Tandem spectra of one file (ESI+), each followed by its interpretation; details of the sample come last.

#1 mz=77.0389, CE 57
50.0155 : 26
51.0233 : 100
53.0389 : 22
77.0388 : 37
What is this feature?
The ion is C6H5+. Possibly formed in the source. (p = 0.91). Eluted at 474 s.
Peaks: 77.0388: C6H5+ (precursor) | 51.0233: C4H3+ | 50.0155: C4H2+•

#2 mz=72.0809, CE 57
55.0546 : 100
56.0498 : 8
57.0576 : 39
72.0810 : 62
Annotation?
Ion C4H10N+, likely [M+H]+ of C4H9N; structure open. (p = 0.92). Eluted at 471 s.
Peaks: 72.0810: C4H10N+ (precursor) | 56.0498: C3H6N+ | 55.0546: C4H7+
Possible structures (probability): Pyrrolidine, C1CCNC1 as [M+H]+ (25%) | 1-amino-2-methylpropan-2-ol, CC(C)(O)CN as [M+H-H2O]+ (5%) | something else (70%)

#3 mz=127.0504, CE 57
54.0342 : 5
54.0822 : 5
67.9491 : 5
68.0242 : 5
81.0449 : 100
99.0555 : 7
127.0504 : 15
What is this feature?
[M+H]+ of C5H6N2O2; best candidate, uncertain: 4-imidazoleacetic acid, O=C(O)Cc1cnc[nH]1. Class: Azoles. (p = 0.55). Eluted at 472 s.
Peaks: 127.0504: C5H7N2O2+ (precursor) | 99.0555: C4H7N2O+ | 81.0449: C4H5N2+ | 54.0342: C3H4N+
Possible structures for C5H6N2O2 [M+H]+ (probability): 4-imidazoleacetic acid, O=C(O)Cc1cnc[nH]1 (55%) | 4,5-dihydropyrimidine-4-carboxylic acid, O=C(O)C1CC=NC=N1 (12%) | something else (33%)

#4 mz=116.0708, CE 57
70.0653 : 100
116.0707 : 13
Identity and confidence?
Ion C5H10NO2+, likely [M+H]+ of C5H9NO2; structure open. Class: Carboxylic acids and derivatives. A better scan would help confirm this. (p = 0.76). Eluted at 474 s.
Peaks: 116.0707: C5H10NO2+ (precursor) | 70.0653: C4H8N+
Possible structures for C5H9NO2 [M+H]+ (probability): Proline, O=C(O)C1CCCN1 (29%) | something else (71%)

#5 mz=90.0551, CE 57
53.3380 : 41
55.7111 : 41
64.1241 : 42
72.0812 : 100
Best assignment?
The ion is C3H8NO2+. A better scan would help confirm this. Some main peaks are unassigned, so the spectrum may be mixed. Eluted at 470 s.

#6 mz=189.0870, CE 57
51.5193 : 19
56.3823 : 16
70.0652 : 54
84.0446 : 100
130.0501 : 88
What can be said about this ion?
[M+H]+ of C7H12N2O4; best candidate, uncertain: Aceglutamide, CC(=O)NC(CCC(N)=O)C(=O)O. (p = 0.52). Eluted at 466 s.
Peaks: 130.0501: C5H8NO3+ | 84.0446: C4H6NO+ | 70.0652: C4H8N+
Possible structures for C7H12N2O4 [M+H]+ (probability): Aceglutamide, CC(=O)NC(CCC(N)=O)C(=O)O (52%) | something else (48%)

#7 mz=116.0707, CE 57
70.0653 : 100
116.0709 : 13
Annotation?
[M+H]+ of C5H9NO2, probably Proline, O=C(O)C1CCCN1. Class: Carboxylic acids and derivatives. A better scan would help confirm this. (p = 0.86). Eluted at 464 s.
Peaks: 116.0709: C5H10NO2+ (precursor) | 70.0653: C4H8N+ pyrrolinium (proline/pyrrolidine immonium)
Possible structures for C5H9NO2 [M+H]+ (probability): Proline, O=C(O)C1CCCN1 (86%) | something else (14%)

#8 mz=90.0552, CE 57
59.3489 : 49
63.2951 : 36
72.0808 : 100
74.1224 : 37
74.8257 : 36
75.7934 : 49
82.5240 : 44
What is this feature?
The ion is C3H8NO2+. A better scan would help confirm this. Some main peaks are unassigned, so the spectrum may be mixed. Eluted at 474 s.

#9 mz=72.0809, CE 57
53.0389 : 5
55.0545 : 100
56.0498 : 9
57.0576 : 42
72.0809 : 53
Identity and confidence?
Ion C4H10N+, likely [M+H]+ of C4H9N; structure open. (p = 0.92). Eluted at 466 s.
Peaks: 72.0809: C4H10N+ (precursor) | 56.0498: C3H6N+ | 55.0545: C4H7+
Possible structures (probability): Pyrrolidine, C1CCNC1 as [M+H]+ (25%) | 1-amino-2-methylpropan-2-ol, CC(C)(O)CN as [M+H-H2O]+ (5%) | something else (70%)

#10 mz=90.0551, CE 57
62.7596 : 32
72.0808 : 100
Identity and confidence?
The ion is C3H8NO2+. A better scan would help confirm this. Some main peaks are unassigned, so the spectrum may be mixed. Eluted at 466 s.

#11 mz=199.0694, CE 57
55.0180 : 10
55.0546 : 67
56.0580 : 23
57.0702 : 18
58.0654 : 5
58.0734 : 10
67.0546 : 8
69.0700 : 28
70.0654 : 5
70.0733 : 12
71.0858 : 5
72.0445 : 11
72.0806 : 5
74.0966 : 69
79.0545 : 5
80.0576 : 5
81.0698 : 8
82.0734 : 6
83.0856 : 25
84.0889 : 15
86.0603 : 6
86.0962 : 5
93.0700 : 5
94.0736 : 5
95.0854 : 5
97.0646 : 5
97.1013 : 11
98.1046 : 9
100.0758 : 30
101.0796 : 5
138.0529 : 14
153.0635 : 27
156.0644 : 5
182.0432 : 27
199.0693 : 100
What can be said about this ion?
Ion C6H12N2NaO4+, likely [M+Na]+ of C6H12N2O4; structure open. Another ion of the same compound would help confirm this. (p = 0.83) The spectrum may be mixed. Eluted at 471 s.
Peaks: 199.0693: C6H12N2NaO4+ (precursor) | 182.0432: C6H9NNaO4+ | 156.0644: C5H11NNaO3+ | 153.0635: C5H10N2NaO2+ | 138.0529: C5H9NNaO2+ | 100.0758: C5H10NO+ | 97.0646: C6H9O+ | 86.0603: C4H8NO+ | 83.0856: C6H11+ | 81.0698: C6H9+ | 79.0545: C6H7+ | 74.0966: C4H12N+ | 72.0806: C4H10N+ | 72.0445: C3H6NO+ | 71.0858: C5H11+ | 70.0654: C4H8N+ | 69.0700: C5H9+ | 67.0546: C5H7+ | 57.0702: C4H9+ | 55.0546: C4H7+ | 55.0180: C3H3O+

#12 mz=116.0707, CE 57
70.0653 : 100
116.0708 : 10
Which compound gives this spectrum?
The ion is C5H10NO2+. Class: Carboxylic acids and derivatives. A better scan would help confirm this. (p = 0.98). Eluted at 469 s.
Peaks: 116.0708: C5H10NO2+ (precursor) | 70.0653: C4H8N+
Possible structures for C5H9NO2 [M+H]+ (probability): Proline, O=C(O)C1CCCN1 (32%) | 2-amino-3-methylbut-3-enoic acid, C=C(C)C(N)C(=O)O (3%) | something else (65%)

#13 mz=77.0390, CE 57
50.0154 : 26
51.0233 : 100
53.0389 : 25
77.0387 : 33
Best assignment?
The ion is C6H5+. Possibly formed in the source. (p = 0.91). Eluted at 469 s.
Peaks: 77.0387: C6H5+ (precursor) | 51.0233: C4H3+ | 50.0154: C4H2+•

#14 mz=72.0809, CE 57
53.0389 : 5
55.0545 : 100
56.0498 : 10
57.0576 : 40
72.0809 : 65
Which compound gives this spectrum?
Ion C4H10N+, likely [M+H]+ of C4H9N; structure open. (p = 0.92). Eluted at 476 s.
Peaks: 72.0809: C4H10N+ (precursor) | 56.0498: C3H6N+ | 55.0545: C4H7+
Possible structures (probability): Pyrrolidine, C1CCNC1 as [M+H]+ (25%) | 1-amino-2-methylpropan-2-ol, CC(C)(O)CN as [M+H-H2O]+ (5%) | something else (70%)

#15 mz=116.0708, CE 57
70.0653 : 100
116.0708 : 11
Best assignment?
Ion C5H10NO2+, likely [M+H]+ of C5H9NO2; structure open. Class: Carboxylic acids and derivatives. A better scan would help confirm this. (p = 0.72). Eluted at 478 s.
Peaks: 116.0708: C5H10NO2+ (precursor) | 70.0653: C4H8N+
Possible structures for C5H9NO2 [M+H]+ (probability): Proline, O=C(O)C1CCCN1 (29%) | something else (71%)

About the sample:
Study organism: Eggerthella lenta
Acquired on: Thermo Q Exactive HF hybrid Orbitrap
This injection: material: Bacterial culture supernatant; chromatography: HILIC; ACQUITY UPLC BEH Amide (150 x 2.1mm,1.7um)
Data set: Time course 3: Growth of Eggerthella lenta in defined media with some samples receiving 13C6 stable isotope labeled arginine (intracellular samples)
